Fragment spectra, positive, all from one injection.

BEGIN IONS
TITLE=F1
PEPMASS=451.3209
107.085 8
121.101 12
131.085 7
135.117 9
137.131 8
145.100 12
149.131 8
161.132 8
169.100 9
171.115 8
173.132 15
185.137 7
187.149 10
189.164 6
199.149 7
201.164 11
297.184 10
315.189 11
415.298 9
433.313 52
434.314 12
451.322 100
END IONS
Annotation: Losses from the precursor: 2 H2O to 415.298. Small ions: 173.132 C13H17+, 169.100 C13H13+, 161.132 C12H17+, 149.131 C11H17+, 137.131 C10H17+, 131.085 C10H11+, 121.101 C9H13+, 107.085 C8H11+. Eluted at 7.3 min.

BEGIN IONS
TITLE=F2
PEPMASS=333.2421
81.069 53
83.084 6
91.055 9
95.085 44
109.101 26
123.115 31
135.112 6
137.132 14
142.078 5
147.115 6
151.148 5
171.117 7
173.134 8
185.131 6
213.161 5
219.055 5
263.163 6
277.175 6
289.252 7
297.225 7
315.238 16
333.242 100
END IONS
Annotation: Composition C21H33O3+; not identified further. This scan alone may not settle the call. Eluted at 7.5 min.
Fragment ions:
81.069: C6H9+
95.085: C7H11+
109.101: C8H13+
137.132: C10H17+ (C11H16O3 lost)
151.148: C11H19+ (C10H14O3 lost)
185.131: C14H17+ (C7H16O3 lost)
263.163: C16H23O3+ (C5H10 lost)
289.252: C20H33O+ (CO2 lost)
333.242: C21H33O3+ (precursor)
Structure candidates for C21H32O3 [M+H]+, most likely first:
Methoxycoronarin D, C=C1CCC2C(C)(C)CCCC2(C)C1CC=C1CC(OC)OC1=O 0.13
oxymetholone, CC12CC(=CO)C(=O)CC1CCC1C2CCC2(C)C1CCC2(C)O 0.05
other 0.82

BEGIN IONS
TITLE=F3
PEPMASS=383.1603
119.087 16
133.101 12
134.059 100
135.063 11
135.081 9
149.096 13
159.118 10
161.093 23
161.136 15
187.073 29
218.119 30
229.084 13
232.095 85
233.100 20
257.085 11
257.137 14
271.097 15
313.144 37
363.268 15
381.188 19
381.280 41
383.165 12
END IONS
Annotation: Small ions: 149.096 C10H13O+, 133.101 C10H13+. Eluted at 7.4 min.

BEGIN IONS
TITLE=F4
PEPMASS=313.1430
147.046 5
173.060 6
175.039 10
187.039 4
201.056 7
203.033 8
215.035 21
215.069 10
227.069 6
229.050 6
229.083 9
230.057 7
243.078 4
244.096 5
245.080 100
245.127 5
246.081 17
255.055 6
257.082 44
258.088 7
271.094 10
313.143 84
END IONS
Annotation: Ion C19H21O4+, likely [M+H]+ of C19H20O4; structure open. Eluted at 7.5 min.
Fragment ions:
175.039: C10H7O3+ (C9H14O lost)
203.033: C11H7O4+ (C8H14 lost)
215.069: C13H11O3+ (C6H10O lost)
227.069: C14H11O3+ (C5H10O lost)
245.080: C14H13O4+ (C5H8 lost)
271.094: C16H15O4+ (C3H6 lost)
313.143: C19H21O4+ (precursor)

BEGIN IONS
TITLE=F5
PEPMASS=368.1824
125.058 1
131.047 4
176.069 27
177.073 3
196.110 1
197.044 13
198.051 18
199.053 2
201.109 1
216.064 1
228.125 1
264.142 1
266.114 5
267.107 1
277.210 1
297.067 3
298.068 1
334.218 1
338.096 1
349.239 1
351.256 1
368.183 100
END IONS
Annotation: Ion C20H27NNaO4+, likely [M+Na]+ of C20H27NO4; structure open. Eluted at 7.1 min.
Fragment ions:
176.069: C10H10NO2+ (C10H17NaO2 lost)
197.044: C10H8NNaO2+•
198.051: C10H9NNaO2+ (C10H18O2 lost)
266.114: C15H17NNaO2+ (C5H10O2 lost)
368.183: C20H27NNaO4+ (precursor)

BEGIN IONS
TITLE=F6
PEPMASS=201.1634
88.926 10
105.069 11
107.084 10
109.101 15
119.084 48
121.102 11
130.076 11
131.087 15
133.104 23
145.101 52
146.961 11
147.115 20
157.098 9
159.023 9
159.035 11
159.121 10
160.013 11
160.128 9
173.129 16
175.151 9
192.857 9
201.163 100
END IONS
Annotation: Composition C15H21+; not identified further. Eluted at 7.6 min.

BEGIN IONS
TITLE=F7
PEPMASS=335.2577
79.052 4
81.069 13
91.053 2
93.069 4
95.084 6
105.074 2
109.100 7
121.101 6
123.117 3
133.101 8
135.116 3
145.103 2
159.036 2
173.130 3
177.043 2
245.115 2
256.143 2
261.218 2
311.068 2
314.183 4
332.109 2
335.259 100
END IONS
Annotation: Small ions: 135.116 C10H15+, 133.101 C10H13+, 121.101 C9H13+, 93.069 C7H9+, 81.069 C6H9+. Eluted at 7.4 min.

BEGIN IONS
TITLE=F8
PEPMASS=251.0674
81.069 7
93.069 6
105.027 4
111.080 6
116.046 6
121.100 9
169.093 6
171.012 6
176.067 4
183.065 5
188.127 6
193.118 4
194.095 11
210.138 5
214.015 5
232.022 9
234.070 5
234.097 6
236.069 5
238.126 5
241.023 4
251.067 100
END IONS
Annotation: Small ions: 111.080 C7H11O+, 81.069 C6H9+. Eluted at 7.1 min.

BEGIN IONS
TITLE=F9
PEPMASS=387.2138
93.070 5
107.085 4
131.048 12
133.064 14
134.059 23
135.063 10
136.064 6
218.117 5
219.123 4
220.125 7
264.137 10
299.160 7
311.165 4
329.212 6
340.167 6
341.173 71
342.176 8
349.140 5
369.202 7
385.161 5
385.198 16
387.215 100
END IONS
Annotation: Losses from the precursor: H2O to 369.202, C2H6O to 341.173. Small ions: 107.085 C8H11+, 93.070 C7H9+. Eluted at 7.2 min.

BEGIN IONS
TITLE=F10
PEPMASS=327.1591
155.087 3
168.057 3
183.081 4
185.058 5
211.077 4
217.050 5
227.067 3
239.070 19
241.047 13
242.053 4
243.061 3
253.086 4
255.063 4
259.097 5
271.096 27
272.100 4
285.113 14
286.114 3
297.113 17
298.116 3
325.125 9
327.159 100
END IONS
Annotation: Composition C20H23O4+; not identified further. This scan alone may not settle the call. Eluted at 7.1 min.

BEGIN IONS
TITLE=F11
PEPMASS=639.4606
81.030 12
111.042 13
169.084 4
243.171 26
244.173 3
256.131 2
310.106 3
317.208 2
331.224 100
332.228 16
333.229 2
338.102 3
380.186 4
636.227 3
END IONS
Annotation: Tentative composition C38H64NaO6+. Eluted at 7.4 min.
Fragment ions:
81.030: C3H6NaO+
111.042: C4H8NaO2+
243.171: C15H24NaO+

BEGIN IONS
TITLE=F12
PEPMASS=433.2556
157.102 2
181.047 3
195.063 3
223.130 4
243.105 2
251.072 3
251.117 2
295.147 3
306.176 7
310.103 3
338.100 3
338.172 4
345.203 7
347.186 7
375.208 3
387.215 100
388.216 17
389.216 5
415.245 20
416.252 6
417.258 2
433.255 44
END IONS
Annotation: Losses from the precursor: H2O to 415.245, C2H6O to 387.215. Eluted at 7.5 min.

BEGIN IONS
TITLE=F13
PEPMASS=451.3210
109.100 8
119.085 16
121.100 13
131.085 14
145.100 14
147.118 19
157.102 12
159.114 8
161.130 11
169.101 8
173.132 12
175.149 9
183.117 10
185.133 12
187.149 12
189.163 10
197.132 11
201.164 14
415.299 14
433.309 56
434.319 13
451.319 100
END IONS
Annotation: Composition C30H43O3+; not identified further. This scan alone may not settle the call. Eluted at 7.3 min.
Fragment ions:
109.100: C8H13+
119.085: C9H11+
121.100: C9H13+
131.085: C10H11+
145.100: C11H13+
169.101: C13H13+
173.132: C13H17+
189.163: C14H21+
197.132: C15H17+
415.299: C30H39O+ (2 H2O lost)
433.309: C30H41O2+ (H2O lost)
451.319: C30H43O3+ (precursor)

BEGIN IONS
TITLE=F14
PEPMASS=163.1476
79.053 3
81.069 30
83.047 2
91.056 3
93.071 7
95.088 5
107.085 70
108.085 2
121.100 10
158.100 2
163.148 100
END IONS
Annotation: Composition C12H19+; not identified further. This scan alone may not settle the call. Eluted at 7.4 min.
Fragment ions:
81.069: C6H9+ (C6H10 lost)
107.085: C8H11+ (C4H8 lost)
121.100: C9H13+ (C3H6 lost)
163.148: C12H19+ (precursor)

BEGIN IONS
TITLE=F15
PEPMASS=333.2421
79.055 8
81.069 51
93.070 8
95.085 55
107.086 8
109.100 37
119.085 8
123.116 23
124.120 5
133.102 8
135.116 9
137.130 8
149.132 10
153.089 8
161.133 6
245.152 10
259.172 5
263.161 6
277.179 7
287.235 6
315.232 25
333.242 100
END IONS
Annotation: Ion C21H33O3+, likely [M+H]+ of C21H32O3; structure open. Eluted at 7.5 min.
Fragment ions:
79.055: C6H7+
81.069: C6H9+
93.070: C7H9+
95.085: C7H11+
107.086: C8H11+
109.100: C8H13+
119.085: C9H11+
123.116: C9H15+
135.116: C10H15+ (C11H18O3 lost)
149.132: C11H17+ (C10H16O3 lost)
245.152: C16H21O2+ (C5H12O lost)
277.179: C17H25O3+ (C4H8 lost)
287.235: C20H31O+ (CH2O2 lost)
315.232: C21H31O2+ (H2O lost)
333.242: C21H33O3+ (precursor)

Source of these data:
Organism or sample type: Citrus sinensis
Instrument: maXis 4G
Preparation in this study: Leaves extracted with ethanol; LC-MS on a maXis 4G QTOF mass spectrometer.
Material: leaf
Extract: ethanol
Method: maXis 4G LC-MS
Study: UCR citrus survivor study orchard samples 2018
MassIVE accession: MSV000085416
